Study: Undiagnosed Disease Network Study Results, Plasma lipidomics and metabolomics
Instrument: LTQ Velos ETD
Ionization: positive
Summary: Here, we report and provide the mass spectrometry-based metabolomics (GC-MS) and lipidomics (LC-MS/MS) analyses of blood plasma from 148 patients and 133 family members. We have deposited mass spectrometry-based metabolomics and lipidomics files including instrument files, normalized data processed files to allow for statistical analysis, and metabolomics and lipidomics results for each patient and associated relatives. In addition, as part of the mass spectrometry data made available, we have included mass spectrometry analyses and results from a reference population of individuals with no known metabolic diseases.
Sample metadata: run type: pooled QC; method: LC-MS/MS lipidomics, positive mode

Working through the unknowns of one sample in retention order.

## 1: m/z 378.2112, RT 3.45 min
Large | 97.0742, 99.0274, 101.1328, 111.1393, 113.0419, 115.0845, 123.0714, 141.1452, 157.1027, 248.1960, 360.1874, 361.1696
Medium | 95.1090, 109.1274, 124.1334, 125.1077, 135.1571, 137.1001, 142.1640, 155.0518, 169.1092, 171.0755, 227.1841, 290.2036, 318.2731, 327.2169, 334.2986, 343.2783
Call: Tentative composition C17H32NO8+. A better scan would help confirm this.

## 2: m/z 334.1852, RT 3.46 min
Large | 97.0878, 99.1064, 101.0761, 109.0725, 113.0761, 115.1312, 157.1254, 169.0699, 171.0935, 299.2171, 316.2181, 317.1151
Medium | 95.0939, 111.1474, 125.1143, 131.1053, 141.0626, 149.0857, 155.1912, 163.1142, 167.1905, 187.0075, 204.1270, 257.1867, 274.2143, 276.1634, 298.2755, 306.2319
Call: The ion is C15H28NO7+. A better scan would help confirm this. Some main peaks are unassigned, so the spectrum may be mixed.

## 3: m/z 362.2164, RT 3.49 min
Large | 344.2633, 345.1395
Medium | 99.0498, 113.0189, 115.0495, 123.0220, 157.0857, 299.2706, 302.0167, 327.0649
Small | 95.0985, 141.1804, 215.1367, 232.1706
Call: The ion is C17H32NO7+. A better scan would help confirm this. Some main peaks are unassigned, so the spectrum may be mixed.

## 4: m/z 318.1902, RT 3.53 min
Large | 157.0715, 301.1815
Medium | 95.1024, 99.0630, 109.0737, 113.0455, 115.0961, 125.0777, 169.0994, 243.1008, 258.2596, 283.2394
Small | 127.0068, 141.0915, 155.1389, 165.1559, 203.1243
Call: The ion is C15H28NO6+. A better scan would help confirm this. Some main peaks are unassigned, so the spectrum may be mixed.

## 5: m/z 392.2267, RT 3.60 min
Large | 95.0850 [C7H11+], 97.0643 [C6H9O+], 99.0437 [C5H7O2+], 101.0594 [C5H9O2+], 111.0440 [C6H7O2+], 111.0801 [C7H11O+], 113.0593 [C6H9O2+], 115.0755 [C6H11O2+], 123.0799 [C8H11O+], 127.0754 [C7H11O2+], 157.0871
Medium | 92.9285, 109.0644 [C7H9O+], 233.2309, 324.1342, 371.0742, 374.2404, 380.8884
Call: Tentative composition C18H34NO8+. (p = 0.64)

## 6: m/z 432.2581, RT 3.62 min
Large | 99.0436 [C5H7O2+], 105.0695 [C8H9+], 113.0594 [C6H9O2+], 121.0644 [C8H9O+]
Medium | 97.0644 [C6H9O+], 99.0799 [C6H11O+], 101.0593 [C5H9O2+], 109.0646 [C7H9O+], 111.0437 [C6H7O2+], 111.0801 [C7H11O+], 115.0749 [C6H11O2+], 123.0801 [C8H11O+], 125.0595 [C7H9O2+], 127.0750 [C7H11O2+], 129.0542 [C6H9O3+], 133.0856 [C6H13O3+], 137.0953 [C9H13O+], 147.0651 [C6H11O4+], 153.0903 [C9H13O2+], 157.0856 [C8H13O3+], 169.0852 [C9H13O3+], 227.1277 [C12H19O4+], 267.1222
Small | 95.0850 [C7H11+], 125.0951 [C8H13O+]
Call: Likely formula C21H34O8 ([M+NH4]+, ion C21H38NO8+). A better scan would help confirm this. (p = 0.72)

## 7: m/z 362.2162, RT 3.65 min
Large | 97.0643 [C6H9O+], 99.0437 [C5H7O2+], 101.0593 [C5H9O2+], 111.0802 [C7H11O+], 113.0592 [C6H9O2+], 115.0753 [C6H11O2+]
Medium | 97.0267, 105.1259, 109.1011 [C8H13+], 123.0803 [C8H11O+], 131.0702 [C6H11O3+], 141.0909 [C8H13O2+], 153.0912 [C9H13O2+], 157.0855 [C8H13O3+], 169.0861 [C9H13O3+], 178.0826, 197.8909, 234.1397, 249.8646, 340.2135
Call: Likely formula C17H28O7 ([M+NH4]+, ion C17H32NO7+). (p = 0.79)

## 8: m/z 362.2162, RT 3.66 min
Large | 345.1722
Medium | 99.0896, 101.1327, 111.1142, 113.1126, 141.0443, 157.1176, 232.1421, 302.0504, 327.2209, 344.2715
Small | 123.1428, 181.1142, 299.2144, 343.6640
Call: The ion is C17H32NO7+. A better scan would help confirm this. Some main peaks are unassigned, so the spectrum may be mixed.

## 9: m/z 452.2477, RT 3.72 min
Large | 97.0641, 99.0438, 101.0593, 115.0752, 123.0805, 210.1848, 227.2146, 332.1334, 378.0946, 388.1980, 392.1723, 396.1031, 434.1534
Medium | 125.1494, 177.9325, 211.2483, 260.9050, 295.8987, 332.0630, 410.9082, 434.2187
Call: Low-mass fragments fit 123.0805 C8H11O+, 115.0752 C6H11O2+, 101.0593 C5H9O2+, 99.0438 C5H7O2+. Formula: undetermined. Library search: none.

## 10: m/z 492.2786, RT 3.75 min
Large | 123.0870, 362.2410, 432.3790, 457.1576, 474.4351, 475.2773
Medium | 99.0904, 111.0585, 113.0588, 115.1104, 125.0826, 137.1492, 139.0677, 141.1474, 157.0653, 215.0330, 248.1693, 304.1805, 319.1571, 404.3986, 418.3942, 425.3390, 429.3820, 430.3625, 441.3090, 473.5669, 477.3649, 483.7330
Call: Tentative composition C23H42NO10+. A better scan would help confirm this.

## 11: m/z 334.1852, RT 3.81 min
Large | 97.0641 [C6H9O+], 99.0436 [C5H7O2+], 101.0589 [C5H9O2+], 109.0648 [C7H9O+], 111.0433 [C6H7O2+], 111.0805 [C7H11O+], 113.0592 [C6H9O2+], 115.0750 [C6H11O2+], 131.0698 [C6H11O3+], 169.0858 [C9H13O3+], 185.1520, 215.1278 [C11H19O4+]
Medium | 94.0129, 107.9575, 126.1658, 147.0946, 149.0595 [C9H9O2+], 202.9730, 244.0020, 256.9597, 286.8140, 292.2786, 299.0244, 316.1913, 316.2210, 326.2638
Call: Likely formula C15H24O7 ([M+NH4]+, ion C15H28NO7+). A better scan would help confirm this. (p = 0.75)

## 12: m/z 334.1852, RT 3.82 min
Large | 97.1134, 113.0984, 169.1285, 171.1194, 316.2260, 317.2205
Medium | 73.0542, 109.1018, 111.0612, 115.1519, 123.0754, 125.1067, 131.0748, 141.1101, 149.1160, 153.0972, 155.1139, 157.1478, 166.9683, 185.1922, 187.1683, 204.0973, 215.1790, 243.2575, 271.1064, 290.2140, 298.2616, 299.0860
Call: The ion is C15H28NO7+. A better scan would help confirm this. Some main peaks are unassigned, so the spectrum may be mixed.

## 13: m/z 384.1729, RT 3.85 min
Large | 253.1087 [C16H15NO2+•]
Small | 366.2492
Call: Tentative composition C21H26N3O2S+. (p = 0.64).
Chance of each structure for C21H25N3O2S [M+H]+: Cc1cc(-c2csc(NCC(C)C)n2)c(C)n1-c1ccc2c(c1)OCCO2 (0.30) | something else (0.70)

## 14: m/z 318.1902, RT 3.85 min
Large | 97.0643 [C6H9O+], 99.0436 [C5H7O2+], 115.0749 [C6H11O2+], 157.0855 [C8H13O3+]
Medium | 95.0846 [C7H11+], 101.0594 [C5H9O2+], 113.0594 [C6H9O2+], 123.0804 [C8H11O+], 125.0596 [C7H9O2+], 137.0955 [C9H13O+], 145.0491 [C6H9O4+]
Small | 111.0434 [C6H7O2+], 111.0802 [C7H11O+], 127.0753 [C7H11O2+], 141.0909 [C8H13O2+], 165.0910 [C10H13O2+], 169.0856 [C9H13O3+]
Call: Likely formula C15H24O6 ([M+NH4]+, ion C15H28NO6+). (p = 0.88).
Chance of each structure for C15H24O6 [M+NH4]+: CC=COC1C(C2COC(C)(C)O2)OC2OC(C)(C)OC21 (0.11) | something else (0.89)

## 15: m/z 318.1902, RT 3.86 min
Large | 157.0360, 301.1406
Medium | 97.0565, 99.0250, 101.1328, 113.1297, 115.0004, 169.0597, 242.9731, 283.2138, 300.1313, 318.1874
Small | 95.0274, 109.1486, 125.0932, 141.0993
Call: The ion is C15H28NO6+. A better scan would help confirm this. Some main peaks are unassigned, so the spectrum may be mixed.

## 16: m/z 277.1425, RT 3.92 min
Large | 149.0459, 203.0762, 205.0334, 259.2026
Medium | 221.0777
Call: The ion is C16H21O4+. A better scan would help confirm this. Some main peaks are unassigned, so the spectrum may be mixed.

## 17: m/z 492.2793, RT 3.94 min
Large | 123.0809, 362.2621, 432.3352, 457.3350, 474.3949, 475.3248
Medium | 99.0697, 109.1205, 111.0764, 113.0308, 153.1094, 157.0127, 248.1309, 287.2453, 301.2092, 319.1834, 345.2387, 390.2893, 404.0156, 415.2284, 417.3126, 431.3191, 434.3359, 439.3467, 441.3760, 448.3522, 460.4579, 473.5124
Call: The ion is C23H42NO10+. A better scan would help confirm this.

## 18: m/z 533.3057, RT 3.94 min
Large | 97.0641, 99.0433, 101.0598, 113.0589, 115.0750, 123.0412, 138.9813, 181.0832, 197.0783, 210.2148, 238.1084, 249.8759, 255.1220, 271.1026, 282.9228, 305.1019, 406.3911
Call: Tentative composition C25H45N2O10+. Another ion of the same compound would help confirm this.

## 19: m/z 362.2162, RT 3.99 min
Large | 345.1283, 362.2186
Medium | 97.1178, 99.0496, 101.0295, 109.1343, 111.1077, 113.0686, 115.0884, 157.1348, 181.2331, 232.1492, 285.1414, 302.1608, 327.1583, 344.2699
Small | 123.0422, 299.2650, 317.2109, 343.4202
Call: The ion is C17H32NO7+. A better scan would help confirm this. Some main peaks are unassigned, so the spectrum may be mixed.
